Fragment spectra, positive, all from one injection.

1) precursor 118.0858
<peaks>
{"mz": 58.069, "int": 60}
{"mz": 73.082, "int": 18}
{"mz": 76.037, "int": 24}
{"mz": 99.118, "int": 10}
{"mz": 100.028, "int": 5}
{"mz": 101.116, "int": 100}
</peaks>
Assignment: Best ion formula, uncertain: C5H12NO2+. Much of the strong signal is not assigned to this ion. Eluted at 114 s.

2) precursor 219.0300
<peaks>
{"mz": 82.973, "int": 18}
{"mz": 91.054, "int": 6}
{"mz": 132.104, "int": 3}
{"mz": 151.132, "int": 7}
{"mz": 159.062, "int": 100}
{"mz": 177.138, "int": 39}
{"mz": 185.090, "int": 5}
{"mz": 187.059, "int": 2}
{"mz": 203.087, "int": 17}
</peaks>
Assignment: Reads as inorganic or metal-containing ion. This scan alone may not settle the call. (p = 0.78). Eluted at 114 s.

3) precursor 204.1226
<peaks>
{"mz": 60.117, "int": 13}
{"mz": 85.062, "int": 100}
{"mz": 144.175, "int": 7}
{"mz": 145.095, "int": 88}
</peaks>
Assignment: Best ion formula, uncertain: C9H18NO4+. This scan alone may not settle the call. Much of the strong signal is not assigned to this ion. Eluted at 165 s.

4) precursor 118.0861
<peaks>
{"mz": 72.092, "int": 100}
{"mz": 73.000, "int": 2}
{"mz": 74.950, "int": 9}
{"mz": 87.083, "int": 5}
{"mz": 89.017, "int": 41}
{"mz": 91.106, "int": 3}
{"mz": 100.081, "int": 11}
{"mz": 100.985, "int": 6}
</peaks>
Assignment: Best ion formula, uncertain: C5H12NO2+. This scan alone may not settle the call. Eluted at 78 s.

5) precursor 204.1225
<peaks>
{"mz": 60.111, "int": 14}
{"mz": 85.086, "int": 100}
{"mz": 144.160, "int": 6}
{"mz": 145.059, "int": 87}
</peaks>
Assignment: Composition C9H18NO4+; not identified further. This scan alone may not settle the call. Much of the strong signal is not assigned to this ion. Eluted at 122 s.

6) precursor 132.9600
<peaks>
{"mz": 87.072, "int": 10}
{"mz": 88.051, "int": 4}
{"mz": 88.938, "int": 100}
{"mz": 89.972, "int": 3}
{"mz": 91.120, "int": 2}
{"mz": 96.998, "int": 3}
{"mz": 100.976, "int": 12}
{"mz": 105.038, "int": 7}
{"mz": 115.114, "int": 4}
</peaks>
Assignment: Reads as inorganic or metal-containing ion. This scan alone may not settle the call. (p = 0.78). Eluted at 19 s.

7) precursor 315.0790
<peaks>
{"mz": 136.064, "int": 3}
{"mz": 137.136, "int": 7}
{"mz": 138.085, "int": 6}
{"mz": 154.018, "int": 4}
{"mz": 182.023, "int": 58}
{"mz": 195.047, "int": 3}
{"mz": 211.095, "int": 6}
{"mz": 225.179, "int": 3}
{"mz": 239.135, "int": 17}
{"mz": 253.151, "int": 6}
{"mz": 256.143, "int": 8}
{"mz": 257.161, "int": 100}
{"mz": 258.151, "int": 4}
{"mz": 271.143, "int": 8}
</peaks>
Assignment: Best ion formula, uncertain: C10H16N2NaO8+. This scan alone may not settle the call. Much of the strong signal is not assigned to this ion. Eluted at 115 s.

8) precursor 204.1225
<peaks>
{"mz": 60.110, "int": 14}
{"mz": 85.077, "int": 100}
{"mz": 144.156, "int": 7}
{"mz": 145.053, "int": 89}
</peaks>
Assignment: Composition C9H18NO4+; not identified further. This scan alone may not settle the call. Much of the strong signal is not assigned to this ion. Eluted at 123 s.

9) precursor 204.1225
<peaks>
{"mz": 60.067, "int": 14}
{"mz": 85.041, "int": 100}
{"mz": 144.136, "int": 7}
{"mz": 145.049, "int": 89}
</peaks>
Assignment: Composition C9H18NO4+; not identified further. This scan alone may not settle the call. Much of the strong signal is not assigned to this ion. Eluted at 124 s.

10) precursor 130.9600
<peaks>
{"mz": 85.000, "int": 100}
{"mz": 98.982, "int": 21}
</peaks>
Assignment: Reads as inorganic or metal-containing ion. This scan alone may not settle the call. (p = 0.78). Eluted at 101 s.

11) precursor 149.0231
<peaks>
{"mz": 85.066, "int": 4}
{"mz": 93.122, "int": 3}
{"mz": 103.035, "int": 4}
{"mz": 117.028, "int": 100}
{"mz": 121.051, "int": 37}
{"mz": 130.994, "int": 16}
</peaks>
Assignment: Best ion formula, uncertain: C8H5O3+. This scan alone may not settle the call. Much of the strong signal is not assigned to this ion. Eluted at 89 s.

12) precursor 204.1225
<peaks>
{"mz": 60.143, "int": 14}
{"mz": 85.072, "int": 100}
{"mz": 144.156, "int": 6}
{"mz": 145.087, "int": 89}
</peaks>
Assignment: Composition C9H18NO4+; not identified further. This scan alone may not settle the call. Much of the strong signal is not assigned to this ion. Eluted at 123 s.

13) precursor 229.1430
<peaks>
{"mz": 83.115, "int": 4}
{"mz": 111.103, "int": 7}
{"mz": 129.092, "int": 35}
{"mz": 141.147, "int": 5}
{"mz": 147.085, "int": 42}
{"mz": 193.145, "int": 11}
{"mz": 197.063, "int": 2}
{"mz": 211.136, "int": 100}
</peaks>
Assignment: Best ion formula, uncertain: C12H21O4+. Eluted at 44 s.

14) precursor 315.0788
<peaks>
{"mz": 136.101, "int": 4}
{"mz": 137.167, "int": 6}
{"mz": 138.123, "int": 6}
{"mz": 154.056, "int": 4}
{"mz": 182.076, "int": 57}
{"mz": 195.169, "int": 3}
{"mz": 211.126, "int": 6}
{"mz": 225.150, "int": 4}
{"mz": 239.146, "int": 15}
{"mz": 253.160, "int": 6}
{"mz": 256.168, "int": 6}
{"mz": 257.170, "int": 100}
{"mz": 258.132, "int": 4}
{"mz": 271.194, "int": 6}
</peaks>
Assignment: Best ion formula, uncertain: C10H16N2NaO8+. This scan alone may not settle the call. Much of the strong signal is not assigned to this ion. Eluted at 140 s.

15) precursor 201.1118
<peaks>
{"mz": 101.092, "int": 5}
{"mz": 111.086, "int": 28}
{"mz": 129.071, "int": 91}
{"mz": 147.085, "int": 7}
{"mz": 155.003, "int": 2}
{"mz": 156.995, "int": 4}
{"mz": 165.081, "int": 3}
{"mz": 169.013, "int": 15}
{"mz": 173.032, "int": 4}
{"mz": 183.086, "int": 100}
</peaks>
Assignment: Best ion formula, uncertain: C10H17O4+. This scan alone may not settle the call. Much of the strong signal is not assigned to this ion. Eluted at 44 s.

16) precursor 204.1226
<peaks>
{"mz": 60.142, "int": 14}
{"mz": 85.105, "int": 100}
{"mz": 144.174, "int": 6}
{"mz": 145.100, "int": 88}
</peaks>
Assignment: Best ion formula, uncertain: C9H18NO4+. This scan alone may not settle the call. Much of the strong signal is not assigned to this ion. Eluted at 165 s.

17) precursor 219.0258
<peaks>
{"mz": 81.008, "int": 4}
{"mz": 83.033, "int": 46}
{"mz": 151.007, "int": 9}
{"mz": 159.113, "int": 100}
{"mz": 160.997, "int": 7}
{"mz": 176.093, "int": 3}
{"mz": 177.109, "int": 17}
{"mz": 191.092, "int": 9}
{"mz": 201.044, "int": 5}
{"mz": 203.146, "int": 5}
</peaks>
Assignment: Reads as inorganic or metal-containing ion. This scan alone may not settle the call. (p = 0.77). Eluted at 113 s.

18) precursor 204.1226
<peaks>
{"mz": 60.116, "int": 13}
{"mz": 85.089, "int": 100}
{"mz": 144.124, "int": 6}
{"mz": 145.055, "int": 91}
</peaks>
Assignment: Best ion formula, uncertain: C9H18NO4+. This scan alone may not settle the call. Much of the strong signal is not assigned to this ion. Eluted at 166 s.

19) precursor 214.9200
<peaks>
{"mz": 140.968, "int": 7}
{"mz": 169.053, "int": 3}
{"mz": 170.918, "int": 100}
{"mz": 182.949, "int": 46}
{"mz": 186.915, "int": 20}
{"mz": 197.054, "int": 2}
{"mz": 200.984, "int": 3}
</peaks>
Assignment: Reads as inorganic or metal-containing ion. This scan alone may not settle the call. (p = 0.78). Eluted at 94 s.

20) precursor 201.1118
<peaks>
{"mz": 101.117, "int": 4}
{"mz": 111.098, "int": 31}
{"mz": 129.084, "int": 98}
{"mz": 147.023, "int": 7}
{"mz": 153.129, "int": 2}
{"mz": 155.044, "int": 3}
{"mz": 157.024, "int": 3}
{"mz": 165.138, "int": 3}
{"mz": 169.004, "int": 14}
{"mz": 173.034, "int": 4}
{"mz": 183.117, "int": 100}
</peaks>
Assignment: Best ion formula, uncertain: C10H17O4+. This scan alone may not settle the call. Much of the strong signal is not assigned to this ion. Eluted at 71 s.

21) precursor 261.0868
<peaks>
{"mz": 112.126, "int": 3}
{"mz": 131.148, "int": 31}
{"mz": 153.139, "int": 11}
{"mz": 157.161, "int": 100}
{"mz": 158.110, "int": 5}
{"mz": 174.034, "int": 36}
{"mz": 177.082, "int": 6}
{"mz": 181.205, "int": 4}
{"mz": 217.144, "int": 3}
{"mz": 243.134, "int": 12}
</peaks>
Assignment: Composition C8H18N2NaO4S+; not identified further. This scan alone may not settle the call. Much of the strong signal is not assigned to this ion. Eluted at 110 s.

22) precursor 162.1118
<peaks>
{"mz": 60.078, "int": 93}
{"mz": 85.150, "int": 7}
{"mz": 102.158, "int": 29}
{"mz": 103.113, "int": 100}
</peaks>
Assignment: Composition C7H16NO3+; not identified further. This scan alone may not settle the call. Much of the strong signal is not assigned to this ion. Eluted at 114 s.

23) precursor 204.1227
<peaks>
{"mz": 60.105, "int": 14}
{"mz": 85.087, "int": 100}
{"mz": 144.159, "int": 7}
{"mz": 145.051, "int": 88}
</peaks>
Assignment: Best ion formula, uncertain: C9H18NO4+. This scan alone may not settle the call. Eluted at 164 s.

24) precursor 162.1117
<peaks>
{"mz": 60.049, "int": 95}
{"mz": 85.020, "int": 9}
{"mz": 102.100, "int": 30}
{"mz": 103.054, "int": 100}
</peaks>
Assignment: Best ion formula, uncertain: C7H16NO3+. This scan alone may not settle the call. Much of the strong signal is not assigned to this ion. Eluted at 117 s.

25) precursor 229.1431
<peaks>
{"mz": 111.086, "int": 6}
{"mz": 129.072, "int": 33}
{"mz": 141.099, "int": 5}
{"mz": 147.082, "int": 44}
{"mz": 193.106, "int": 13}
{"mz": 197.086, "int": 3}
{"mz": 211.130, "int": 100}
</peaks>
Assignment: Likely formula C12H20O4 ([M+H]+, ion C12H21O4+). Eluted at 71 s.

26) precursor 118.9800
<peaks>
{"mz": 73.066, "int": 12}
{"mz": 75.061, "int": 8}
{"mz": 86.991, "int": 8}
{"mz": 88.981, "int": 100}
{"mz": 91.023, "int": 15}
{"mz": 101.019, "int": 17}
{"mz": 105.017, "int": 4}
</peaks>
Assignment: Reads as inorganic or metal-containing ion. This scan alone may not settle the call. (p = 0.78). Eluted at 55 s.

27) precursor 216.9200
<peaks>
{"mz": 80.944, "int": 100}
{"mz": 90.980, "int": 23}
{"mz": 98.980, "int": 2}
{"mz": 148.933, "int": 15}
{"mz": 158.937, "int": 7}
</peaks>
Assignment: Reads as inorganic or metal-containing ion. (p = 0.80). Eluted at 110 s.

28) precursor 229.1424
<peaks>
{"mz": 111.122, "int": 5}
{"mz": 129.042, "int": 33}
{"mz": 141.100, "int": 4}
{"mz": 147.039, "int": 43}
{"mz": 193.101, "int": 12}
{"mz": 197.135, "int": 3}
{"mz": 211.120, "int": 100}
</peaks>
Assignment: Best ion formula, uncertain: C12H21O4+. This scan alone may not settle the call. Much of the strong signal is not assigned to this ion. Eluted at 7 s.

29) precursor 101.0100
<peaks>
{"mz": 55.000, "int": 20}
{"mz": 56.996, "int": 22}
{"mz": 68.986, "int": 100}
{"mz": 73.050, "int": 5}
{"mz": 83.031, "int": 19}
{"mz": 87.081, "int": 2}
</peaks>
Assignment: Reads as inorganic or metal-containing ion. This scan alone may not settle the call. (p = 0.73). Eluted at 91 s.

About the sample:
Species: Homo sapiens
Acquired on: LTQ Orbitrap Velos (Thermo Scientific)
Study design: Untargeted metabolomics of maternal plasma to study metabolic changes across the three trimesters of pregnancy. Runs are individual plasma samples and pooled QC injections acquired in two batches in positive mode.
Sample: material: maternal plasma
Dataset: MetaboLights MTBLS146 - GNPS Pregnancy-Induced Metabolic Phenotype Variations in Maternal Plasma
